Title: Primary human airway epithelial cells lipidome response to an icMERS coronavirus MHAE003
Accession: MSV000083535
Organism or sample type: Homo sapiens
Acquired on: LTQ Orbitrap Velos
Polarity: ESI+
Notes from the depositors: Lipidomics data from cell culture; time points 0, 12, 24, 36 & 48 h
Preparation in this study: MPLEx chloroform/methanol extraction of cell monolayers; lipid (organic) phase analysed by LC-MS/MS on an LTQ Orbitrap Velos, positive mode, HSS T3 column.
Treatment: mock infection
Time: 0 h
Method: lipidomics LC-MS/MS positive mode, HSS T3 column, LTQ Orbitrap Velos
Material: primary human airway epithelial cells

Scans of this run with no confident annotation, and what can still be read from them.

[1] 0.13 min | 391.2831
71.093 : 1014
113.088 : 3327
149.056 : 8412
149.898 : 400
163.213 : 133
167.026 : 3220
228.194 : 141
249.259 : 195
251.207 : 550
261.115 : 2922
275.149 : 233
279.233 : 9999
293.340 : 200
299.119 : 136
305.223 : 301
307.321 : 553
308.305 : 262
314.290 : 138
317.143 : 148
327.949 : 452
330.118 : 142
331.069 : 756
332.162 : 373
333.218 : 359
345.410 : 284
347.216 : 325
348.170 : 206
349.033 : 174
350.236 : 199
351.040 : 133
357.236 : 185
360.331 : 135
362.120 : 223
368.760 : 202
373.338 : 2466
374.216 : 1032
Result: Ion formula probably C24H39O4+. Much of the strong signal is not assigned to this ion.

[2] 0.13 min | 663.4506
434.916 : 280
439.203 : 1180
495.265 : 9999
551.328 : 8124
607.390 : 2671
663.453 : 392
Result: [M+H]+ of C42H63O4P, probably Tris(2,4-di-tert-butylphenyl)phosphate, CC(C)(C)c1ccc(OP(=O)(Oc2ccc(C(C)(C)C)cc2C(C)(C)C)Oc2ccc(C(C)(C)C)cc2C(C)(C)C)c(C(C)(C)C)c1.
Fragment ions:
439.203 C26H32O4P+
495.265 C30H40O4P+
551.328 C34H48O4P+
607.390 C38H56O4P+ (loss of C4H8)
663.453 C42H64O4P+ precursor
Candidates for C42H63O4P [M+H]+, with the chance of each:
80% Tris(2,4-di-tert-butylphenyl)phosphate, CC(C)(C)c1ccc(OP(=O)(Oc2ccc(C(C)(C)C)cc2C(C)(C)C)Oc2ccc(C(C)(C)C)cc2C(C)(C)C)c(C(C)(C)C)c1
4% tris(3,5-ditert-butylphenyl) phosphate, CC(C)(C)c1cc(OP(=O)(Oc2cc(C(C)(C)C)cc(C(C)(C)C)c2)Oc2cc(C(C)(C)C)cc(C(C)(C)C)c2)cc(C(C)(C)C)c1
16% something else

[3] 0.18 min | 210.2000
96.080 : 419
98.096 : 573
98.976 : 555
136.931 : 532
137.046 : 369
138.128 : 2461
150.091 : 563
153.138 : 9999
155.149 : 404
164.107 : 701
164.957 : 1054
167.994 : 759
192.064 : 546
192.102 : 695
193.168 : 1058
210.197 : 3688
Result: No confident match or formula.

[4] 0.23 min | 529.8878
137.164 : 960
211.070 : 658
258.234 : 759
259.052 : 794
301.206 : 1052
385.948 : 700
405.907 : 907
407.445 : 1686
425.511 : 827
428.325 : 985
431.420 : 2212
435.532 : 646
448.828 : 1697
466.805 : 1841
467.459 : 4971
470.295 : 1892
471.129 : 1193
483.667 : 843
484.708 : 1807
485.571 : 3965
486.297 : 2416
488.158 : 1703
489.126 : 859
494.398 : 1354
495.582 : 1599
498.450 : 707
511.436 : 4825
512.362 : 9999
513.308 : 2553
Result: Likely inorganic or metal-containing ion. This scan alone may not settle the call.

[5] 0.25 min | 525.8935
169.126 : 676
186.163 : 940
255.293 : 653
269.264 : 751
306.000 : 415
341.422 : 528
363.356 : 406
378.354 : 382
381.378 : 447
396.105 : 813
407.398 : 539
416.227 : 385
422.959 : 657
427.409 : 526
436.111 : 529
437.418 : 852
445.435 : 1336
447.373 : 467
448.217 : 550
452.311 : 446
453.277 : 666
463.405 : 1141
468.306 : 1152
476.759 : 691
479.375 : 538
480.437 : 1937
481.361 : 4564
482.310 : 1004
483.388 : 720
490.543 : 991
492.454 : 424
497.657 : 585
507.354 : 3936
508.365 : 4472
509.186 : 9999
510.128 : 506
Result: Likely inorganic or metal-containing ion. This scan alone may not settle the call.

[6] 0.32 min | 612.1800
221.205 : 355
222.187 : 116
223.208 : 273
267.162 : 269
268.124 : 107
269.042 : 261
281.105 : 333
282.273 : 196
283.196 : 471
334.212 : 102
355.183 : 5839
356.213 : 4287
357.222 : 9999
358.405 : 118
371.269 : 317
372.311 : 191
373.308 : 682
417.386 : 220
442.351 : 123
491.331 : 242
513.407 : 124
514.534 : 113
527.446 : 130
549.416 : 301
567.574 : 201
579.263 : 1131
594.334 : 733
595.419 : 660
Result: Likely siloxane background ion. This scan alone may not settle the call.

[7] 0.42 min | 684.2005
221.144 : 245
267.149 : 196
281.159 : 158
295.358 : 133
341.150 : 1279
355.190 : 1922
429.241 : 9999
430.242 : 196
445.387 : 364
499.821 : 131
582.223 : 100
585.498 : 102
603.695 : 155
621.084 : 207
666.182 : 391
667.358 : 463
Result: Likely siloxane background ion. This scan alone may not settle the call.

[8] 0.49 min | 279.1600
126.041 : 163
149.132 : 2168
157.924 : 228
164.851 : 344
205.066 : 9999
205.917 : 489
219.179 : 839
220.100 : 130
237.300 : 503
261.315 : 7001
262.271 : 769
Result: Ion formula probably C16H23O4+. This scan alone may not settle the call. Much of the strong signal is not assigned to this ion.

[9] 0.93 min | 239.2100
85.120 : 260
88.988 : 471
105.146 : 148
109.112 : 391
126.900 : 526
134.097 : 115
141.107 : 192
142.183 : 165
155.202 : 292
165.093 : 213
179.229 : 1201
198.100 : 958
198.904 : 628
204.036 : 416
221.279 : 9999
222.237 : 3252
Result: Composition C14H27N2O+; not identified further. This scan alone may not settle the call. Much of the strong signal is not assigned to this ion.

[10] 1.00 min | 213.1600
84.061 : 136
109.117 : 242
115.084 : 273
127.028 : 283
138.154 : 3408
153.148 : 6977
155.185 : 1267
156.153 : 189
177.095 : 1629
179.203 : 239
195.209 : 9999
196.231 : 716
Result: Composition C11H21N2O2+; not identified further. This scan alone may not settle the call. Much of the strong signal is not assigned to this ion.

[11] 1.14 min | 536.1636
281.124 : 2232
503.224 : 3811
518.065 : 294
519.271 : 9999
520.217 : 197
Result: Likely siloxane background ion. This scan alone may not settle the call.

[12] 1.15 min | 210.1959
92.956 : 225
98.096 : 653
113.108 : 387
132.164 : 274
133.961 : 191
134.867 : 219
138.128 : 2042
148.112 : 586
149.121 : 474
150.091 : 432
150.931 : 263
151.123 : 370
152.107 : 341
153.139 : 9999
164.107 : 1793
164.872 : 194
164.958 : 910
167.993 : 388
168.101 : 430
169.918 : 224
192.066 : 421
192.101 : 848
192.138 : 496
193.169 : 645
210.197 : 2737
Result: C12H24N3+; most likely C12H23N3 as [M+H]+. No structure assigned. This scan alone may not settle the call.
Fragment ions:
98.096 C6H12N+
138.128 C9H16N+ (loss of C3H8N2)
153.139 C9H17N2+ (loss of C3H7N)
193.169 C12H21N2+ (loss of NH3)
210.197 C12H24N3+ precursor

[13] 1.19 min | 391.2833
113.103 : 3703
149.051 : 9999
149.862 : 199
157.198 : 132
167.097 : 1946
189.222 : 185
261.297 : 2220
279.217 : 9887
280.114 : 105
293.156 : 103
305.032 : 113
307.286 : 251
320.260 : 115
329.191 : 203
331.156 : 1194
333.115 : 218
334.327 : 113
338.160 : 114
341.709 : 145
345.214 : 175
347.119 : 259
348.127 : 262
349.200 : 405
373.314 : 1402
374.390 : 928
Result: Ion formula probably C24H39O4+. This scan alone may not settle the call. Much of the strong signal is not assigned to this ion.

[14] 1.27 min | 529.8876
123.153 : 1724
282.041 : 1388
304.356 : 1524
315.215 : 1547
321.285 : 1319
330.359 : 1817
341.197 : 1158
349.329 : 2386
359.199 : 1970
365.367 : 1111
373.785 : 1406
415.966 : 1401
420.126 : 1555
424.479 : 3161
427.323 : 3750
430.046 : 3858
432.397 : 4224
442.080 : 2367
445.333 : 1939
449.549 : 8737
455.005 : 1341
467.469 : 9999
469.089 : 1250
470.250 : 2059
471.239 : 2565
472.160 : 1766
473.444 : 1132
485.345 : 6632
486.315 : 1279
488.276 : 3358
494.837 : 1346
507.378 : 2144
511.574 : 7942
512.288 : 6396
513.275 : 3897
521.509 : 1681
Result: Likely inorganic or metal-containing ion. This scan alone may not settle the call.

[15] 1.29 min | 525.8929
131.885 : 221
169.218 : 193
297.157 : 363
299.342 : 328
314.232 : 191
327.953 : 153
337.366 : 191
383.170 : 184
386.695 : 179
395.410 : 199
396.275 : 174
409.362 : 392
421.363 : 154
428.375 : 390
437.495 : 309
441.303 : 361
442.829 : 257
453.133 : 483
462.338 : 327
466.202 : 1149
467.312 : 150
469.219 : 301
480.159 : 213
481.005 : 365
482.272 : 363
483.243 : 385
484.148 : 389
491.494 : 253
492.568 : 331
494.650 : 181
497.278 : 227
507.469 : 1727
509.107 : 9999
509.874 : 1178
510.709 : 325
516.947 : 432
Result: Likely inorganic or metal-containing ion. This scan alone may not settle the call.

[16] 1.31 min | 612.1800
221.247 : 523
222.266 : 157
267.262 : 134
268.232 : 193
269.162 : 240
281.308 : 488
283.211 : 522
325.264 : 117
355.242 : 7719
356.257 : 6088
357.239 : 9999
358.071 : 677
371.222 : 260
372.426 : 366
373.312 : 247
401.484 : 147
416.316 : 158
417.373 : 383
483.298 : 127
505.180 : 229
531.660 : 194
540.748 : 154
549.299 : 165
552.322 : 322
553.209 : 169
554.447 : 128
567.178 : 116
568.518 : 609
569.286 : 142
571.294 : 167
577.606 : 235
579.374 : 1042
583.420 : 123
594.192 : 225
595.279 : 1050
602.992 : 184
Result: Likely siloxane background ion. This scan alone may not settle the call.
